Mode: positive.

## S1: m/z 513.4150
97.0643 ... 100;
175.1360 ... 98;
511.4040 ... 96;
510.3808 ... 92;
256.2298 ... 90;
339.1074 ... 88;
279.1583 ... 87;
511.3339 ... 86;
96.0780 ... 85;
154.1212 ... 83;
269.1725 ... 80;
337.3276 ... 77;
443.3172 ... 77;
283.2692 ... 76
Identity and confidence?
Tentative composition C28H58NaO6+. This ion alone may not settle the call. Retention time: 8.6 min.

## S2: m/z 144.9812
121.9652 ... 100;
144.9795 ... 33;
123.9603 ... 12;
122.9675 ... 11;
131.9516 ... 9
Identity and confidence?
Tentative composition C2H7ClO3P+. Much of the strong signal is not assigned to this ion. Retention time: 8.8 min.

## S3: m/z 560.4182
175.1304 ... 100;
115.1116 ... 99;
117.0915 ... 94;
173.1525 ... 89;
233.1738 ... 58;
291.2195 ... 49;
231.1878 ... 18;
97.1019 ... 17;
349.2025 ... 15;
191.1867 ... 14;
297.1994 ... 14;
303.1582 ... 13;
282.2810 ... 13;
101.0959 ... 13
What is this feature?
Small ions: 117.0915 C6H13O2+, 97.1019 C7H13+. Retention time: 8.7 min.

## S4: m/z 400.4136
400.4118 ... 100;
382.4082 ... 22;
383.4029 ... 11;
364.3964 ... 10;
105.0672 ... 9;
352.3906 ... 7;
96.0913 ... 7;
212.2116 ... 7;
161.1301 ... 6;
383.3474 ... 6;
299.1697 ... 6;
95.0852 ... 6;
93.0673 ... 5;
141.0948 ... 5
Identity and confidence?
Tentative composition C25H54NO2+. A better scan would help confirm this. Retention time: 8.7 min.

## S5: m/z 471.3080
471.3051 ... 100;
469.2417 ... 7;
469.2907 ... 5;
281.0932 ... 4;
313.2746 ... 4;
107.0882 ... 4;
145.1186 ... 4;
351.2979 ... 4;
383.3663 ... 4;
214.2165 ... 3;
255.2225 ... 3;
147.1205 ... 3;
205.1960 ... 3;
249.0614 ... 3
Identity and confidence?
Tentative composition C27H44NaO5+. This ion alone may not settle the call. Retention time: 8.7 min.

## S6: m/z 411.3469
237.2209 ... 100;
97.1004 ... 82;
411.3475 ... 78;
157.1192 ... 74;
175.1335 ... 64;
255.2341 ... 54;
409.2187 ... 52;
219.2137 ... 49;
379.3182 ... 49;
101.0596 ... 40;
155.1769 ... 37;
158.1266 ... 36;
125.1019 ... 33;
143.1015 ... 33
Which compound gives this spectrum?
Tentative composition C25H47O4+. Retention time: 8.8 min.

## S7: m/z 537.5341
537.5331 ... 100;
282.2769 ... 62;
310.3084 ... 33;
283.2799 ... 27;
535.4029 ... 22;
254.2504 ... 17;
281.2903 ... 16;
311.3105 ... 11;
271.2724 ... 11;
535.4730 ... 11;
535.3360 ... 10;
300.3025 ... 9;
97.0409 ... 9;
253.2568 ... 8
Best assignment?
Tentative composition C34H69N2O2+. A better scan would help confirm this. Retention time: 8.8 min.

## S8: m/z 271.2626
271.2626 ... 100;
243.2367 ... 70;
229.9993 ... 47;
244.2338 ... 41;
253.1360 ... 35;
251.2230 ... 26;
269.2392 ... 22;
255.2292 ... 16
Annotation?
Tentative composition C17H35O2+. Retention time: 8.6 min.

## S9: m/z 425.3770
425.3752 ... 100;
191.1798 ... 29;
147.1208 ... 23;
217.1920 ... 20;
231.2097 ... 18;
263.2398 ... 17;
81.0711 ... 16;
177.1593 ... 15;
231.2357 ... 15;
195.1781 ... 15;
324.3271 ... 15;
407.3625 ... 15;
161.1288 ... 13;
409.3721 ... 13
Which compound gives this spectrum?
The ion is C30H49O+. Retention time: 8.8 min.

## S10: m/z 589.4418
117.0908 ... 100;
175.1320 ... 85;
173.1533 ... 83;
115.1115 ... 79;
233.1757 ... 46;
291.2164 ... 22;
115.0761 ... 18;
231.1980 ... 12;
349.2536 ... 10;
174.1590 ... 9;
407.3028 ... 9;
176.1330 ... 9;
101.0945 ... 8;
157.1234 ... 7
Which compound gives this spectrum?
Small ions: 115.0761 C6H11O2+. Retention time: 8.9 min.

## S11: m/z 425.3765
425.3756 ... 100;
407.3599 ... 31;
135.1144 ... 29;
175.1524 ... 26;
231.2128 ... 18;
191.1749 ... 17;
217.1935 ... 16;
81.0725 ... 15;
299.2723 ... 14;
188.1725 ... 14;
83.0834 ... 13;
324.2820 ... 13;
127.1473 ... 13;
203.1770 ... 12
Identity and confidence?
The ion is C30H49O+. Retention time: 8.7 min.

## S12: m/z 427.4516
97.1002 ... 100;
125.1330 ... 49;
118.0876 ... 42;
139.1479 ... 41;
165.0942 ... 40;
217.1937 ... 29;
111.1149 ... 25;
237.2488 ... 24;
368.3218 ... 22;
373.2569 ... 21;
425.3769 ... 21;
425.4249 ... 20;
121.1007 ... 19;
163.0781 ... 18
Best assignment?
Small ions: 139.1479 C10H19+, 125.1330 C9H17+, 121.1007 C9H13+, 97.1002 C7H13+. Retention time: 8.9 min.

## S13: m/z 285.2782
285.2798 ... 100 [C18H37O2+ (precursor)];
257.2467 ... 76 [C16H33O2+ loss of C2H4];
258.2511 ... 13;
239.2354 ... 13 [C16H31O+ loss of C2H6O];
89.0584 ... 10;
259.2713 ... 9;
103.0755 ... 9 [C5H11O2+];
238.2261 ... 8;
275.0546 ... 8;
219.2120 ... 7;
173.1264 ... 7;
267.2520 ... 6;
283.3015 ... 6;
275.2628 ... 6
Best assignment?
[M+H]+ of C18H36O2; a weak lead is ethyl hexadecanoate, CCCCCCCCCCCCCCCC(=O)OCC or something close to it. Class: Fatty Acyls. Retention time: 8.7 min.
Candidates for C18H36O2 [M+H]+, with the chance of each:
- ethyl hexadecanoate, CCCCCCCCCCCCCCCC(=O)OCC (0.57)
- stearic acid, CCCCCCCCCCCCCCCCCC(=O)O (0.09)
- other (0.34)

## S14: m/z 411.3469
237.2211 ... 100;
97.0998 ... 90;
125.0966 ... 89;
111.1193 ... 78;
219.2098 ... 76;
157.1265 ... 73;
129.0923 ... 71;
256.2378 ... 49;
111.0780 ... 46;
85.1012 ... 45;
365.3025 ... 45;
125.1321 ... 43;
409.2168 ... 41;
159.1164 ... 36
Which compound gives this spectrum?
Tentative composition C25H47O4+. Retention time: 8.8 min.

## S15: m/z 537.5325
282.2780 ... 100 [C18H36NO+];
537.5342 ... 83 [C34H69N2O2+ (precursor)];
309.2765 ... 39 [C20H37O2+];
149.0610 ... 28;
281.2903 ... 26;
310.2851 ... 20;
105.0332 ... 19 [C7H5O+];
254.2452 ... 19 [C16H32NO+];
535.3863 ... 18;
271.2746 ... 17 [C16H35N2O+];
283.2821 ... 14;
163.0736 ... 13;
137.1317 ... 12 [C10H17+];
327.3376 ... 12 [C20H43N2O+]
What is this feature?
Tentative composition C34H69N2O2+. A better scan would help confirm this. Retention time: 8.8 min.
Candidates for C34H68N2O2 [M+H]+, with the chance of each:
- N-[2-(hexadecanoylamino)ethyl]hexadecanamide, CCCCCCCCCCCCCCCC(=O)NCCNC(=O)CCCCCCCCCCCCCCC (0.24)
- 2-hexyl-N-[2-(2-hexyldecanoylamino)ethyl]decanamide, CCCCCCCCC(CCCCCC)C(=O)NCCNC(=O)C(CCCCCC)CCCCCCCC (0.05)
- other (0.71)

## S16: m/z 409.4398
97.1015 ... 100 [C7H13+];
111.1170 ... 20 [C8H15+];
223.2479 ... 19;
98.1025 ... 18;
83.0836 ... 17;
307.3386 ... 16;
141.1634 ... 13 [C10H21+];
85.1004 ... 12 [C6H13+];
407.3121 ... 12;
139.1452 ... 11;
237.1031 ... 11;
137.1251 ... 11;
197.2252 ... 11 [C14H29+];
393.2630 ... 11
Best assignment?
Tentative composition C28H57O+. Retention time: 8.9 min.
Candidates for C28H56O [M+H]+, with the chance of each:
- octacos-19-en-11-ol, CCCCCCCCC=CCCCCCCCC(O)CCCCCCCCCC (0.20)
- octacos-19-en-10-ol, CCCCCCCCC=CCCCCCCCCC(O)CCCCCCCCC (0.06)
- octacos-21-en-10-ol, CCCCCCC=CCCCCCCCCCCC(O)CCCCCCCCC (0.05)
- other (0.69)

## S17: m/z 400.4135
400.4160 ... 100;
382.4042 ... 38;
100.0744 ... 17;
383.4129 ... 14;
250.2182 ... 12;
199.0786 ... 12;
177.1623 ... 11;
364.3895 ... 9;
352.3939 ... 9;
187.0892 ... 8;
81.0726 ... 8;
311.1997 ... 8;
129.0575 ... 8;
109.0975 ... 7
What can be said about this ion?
Tentative composition C25H54NO2+. Retention time: 8.7 min.

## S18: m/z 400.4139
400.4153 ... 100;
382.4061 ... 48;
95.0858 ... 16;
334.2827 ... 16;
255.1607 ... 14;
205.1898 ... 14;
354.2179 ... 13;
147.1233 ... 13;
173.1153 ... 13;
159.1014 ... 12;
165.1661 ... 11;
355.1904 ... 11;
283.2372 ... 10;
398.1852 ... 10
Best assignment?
Tentative composition C25H54NO2+. Retention time: 8.6 min.

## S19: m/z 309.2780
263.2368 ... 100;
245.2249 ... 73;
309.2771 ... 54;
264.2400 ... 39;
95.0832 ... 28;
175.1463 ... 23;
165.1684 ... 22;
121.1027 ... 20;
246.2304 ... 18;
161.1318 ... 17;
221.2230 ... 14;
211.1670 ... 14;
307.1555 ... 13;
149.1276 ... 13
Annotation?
Probably FA 18:2 ethyl ester, C20H36O2, as [M+H]+. Retention time: 8.6 min.

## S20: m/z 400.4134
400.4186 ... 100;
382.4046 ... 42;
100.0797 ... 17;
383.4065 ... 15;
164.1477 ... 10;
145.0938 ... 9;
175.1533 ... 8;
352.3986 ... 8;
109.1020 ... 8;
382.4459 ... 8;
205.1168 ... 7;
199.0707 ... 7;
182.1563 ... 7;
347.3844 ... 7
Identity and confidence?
Small ions: 109.1020 C8H13+. Retention time: 8.7 min.

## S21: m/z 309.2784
263.2366 ... 100 [C18H31O+ loss of C2H6O];
245.2243 ... 70 [C18H29+ loss of C2H8O2];
309.2780 ... 25 [C20H37O2+ (precursor)];
264.2366 ... 21;
246.2287 ... 13;
97.1002 ... 11 [C7H13+];
179.1782 ... 11 [C13H23+];
133.0999 ... 10 [C10H13+];
137.1321 ... 9 [C10H17+];
221.2291 ... 9;
109.1005 ... 9 [C8H13+];
175.1474 ... 9;
189.1656 ... 9;
119.0851 ... 8 [C9H11+]
Best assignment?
Likely formula C20H36O2 ([M+H]+, ion C20H37O2+). Class: Fatty Acyls. Retention time: 8.6 min.

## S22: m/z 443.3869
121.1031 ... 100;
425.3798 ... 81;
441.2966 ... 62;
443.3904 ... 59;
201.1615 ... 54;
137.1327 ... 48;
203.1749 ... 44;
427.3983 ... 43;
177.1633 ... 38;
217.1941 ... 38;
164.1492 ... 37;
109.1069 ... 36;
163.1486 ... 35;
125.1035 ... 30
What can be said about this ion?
The ion is C30H51O2+. Much of the strong signal is not assigned to this ion. Retention time: 8.8 min.

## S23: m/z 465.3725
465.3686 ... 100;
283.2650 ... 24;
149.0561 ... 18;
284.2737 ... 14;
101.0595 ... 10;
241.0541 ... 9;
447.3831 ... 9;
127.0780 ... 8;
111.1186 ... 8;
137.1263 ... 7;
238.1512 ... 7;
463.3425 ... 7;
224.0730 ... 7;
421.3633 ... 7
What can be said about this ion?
Tentative composition C30H50NaO2+. This ion alone may not settle the call. Retention time: 8.8 min.

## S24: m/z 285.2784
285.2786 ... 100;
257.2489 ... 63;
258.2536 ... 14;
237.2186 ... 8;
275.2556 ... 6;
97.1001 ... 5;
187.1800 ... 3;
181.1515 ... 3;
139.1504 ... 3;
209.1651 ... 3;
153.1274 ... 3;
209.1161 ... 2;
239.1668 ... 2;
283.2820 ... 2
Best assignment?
The ion is C18H37O2+. A better scan would help confirm this. Retention time: 8.8 min.

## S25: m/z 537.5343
282.2778 ... 100 [C18H36NO+];
537.5350 ... 64 [C34H69N2O2+ (precursor)];
309.2758 ... 23 [C20H37O2+];
281.2914 ... 20;
310.3133 ... 19;
299.3031 ... 18 [C18H39N2O+];
149.0579 ... 17;
535.4757 ... 15;
254.2463 ... 14 [C16H32NO+];
310.2806 ... 12;
109.1016 ... 10 [C8H13+];
535.3884 ... 10;
253.2540 ... 9;
300.3102 ... 7
What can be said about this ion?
Tentative composition C34H69N2O2+. Retention time: 8.8 min.
Candidates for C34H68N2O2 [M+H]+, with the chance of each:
- N-[2-(hexadecanoylamino)ethyl]hexadecanamide, CCCCCCCCCCCCCCCC(=O)NCCNC(=O)CCCCCCCCCCCCCCC (0.29)
- 2-hexyl-N-[2-(2-hexyldecanoylamino)ethyl]decanamide, CCCCCCCCC(CCCCCC)C(=O)NCCNC(=O)C(CCCCCC)CCCCCCCC (0.04)
- other (0.67)

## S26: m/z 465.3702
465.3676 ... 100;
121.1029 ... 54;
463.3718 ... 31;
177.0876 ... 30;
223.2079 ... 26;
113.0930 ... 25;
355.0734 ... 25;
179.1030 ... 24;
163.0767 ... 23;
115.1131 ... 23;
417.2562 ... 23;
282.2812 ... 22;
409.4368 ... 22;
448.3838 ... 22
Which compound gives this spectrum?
Tentative composition C30H50NaO2+. This ion alone may not settle the call. Much of the strong signal is not assigned to this ion. Retention time: 8.8 min.

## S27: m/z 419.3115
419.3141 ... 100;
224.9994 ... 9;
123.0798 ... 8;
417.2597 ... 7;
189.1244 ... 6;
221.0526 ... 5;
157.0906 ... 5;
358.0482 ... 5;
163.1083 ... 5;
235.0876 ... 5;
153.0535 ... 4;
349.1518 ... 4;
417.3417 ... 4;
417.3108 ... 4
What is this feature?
Tentative composition C26H43O4+. A better scan would help confirm this. Retention time: 8.6 min.

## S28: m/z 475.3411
309.2761 ... 100 [C20H37O2+];
163.0743 ... 61 [C10H11O2+];
149.0586 ... 53 [C9H9O2+];
310.2824 ... 31;
295.2579 ... 19;
105.0353 ... 14;
164.0811 ... 12;
150.0676 ... 11;
473.3543 ... 10;
296.2649 ... 10;
311.2753 ... 9;
237.2189 ... 7 [C16H29O+];
213.2002 ... 6;
79.0546 ... 6 [C6H7+]
Identity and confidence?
[M+H]+ of C29H46O5; a weak lead is 2-[2-[(Z)-octadec-9-enoyl]oxyethoxy]ethyl benzoate, CCCCCCCCC=CCCCCCCCC(=O)OCCOCCOC(=O)c1ccccc1 or something close to it. Retention time: 8.8 min.
Candidates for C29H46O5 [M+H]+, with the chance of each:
- 2-[2-[(Z)-octadec-9-enoyl]oxyethoxy]ethyl benzoate, CCCCCCCCC=CCCCCCCCC(=O)OCCOCCOC(=O)c1ccccc1 (0.60)
- other (0.40)

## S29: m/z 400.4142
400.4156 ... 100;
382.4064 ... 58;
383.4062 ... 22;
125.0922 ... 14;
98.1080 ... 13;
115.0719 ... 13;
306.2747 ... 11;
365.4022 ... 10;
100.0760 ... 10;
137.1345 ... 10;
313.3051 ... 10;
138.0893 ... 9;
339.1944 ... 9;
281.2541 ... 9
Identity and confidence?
Tentative composition C25H54NO2+. Retention time: 8.7 min.

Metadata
Sample origin: Homo sapiens
Mass spectrometer: maXis
Preparation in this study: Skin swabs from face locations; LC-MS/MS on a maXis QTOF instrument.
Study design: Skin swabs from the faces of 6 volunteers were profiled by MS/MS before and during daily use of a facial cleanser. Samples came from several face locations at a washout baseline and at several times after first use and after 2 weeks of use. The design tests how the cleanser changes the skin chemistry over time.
Sample metadata: treatment: Colgate facial cleanser; time: day 1, 8 hours after first use; material: facial skin swab
Dataset: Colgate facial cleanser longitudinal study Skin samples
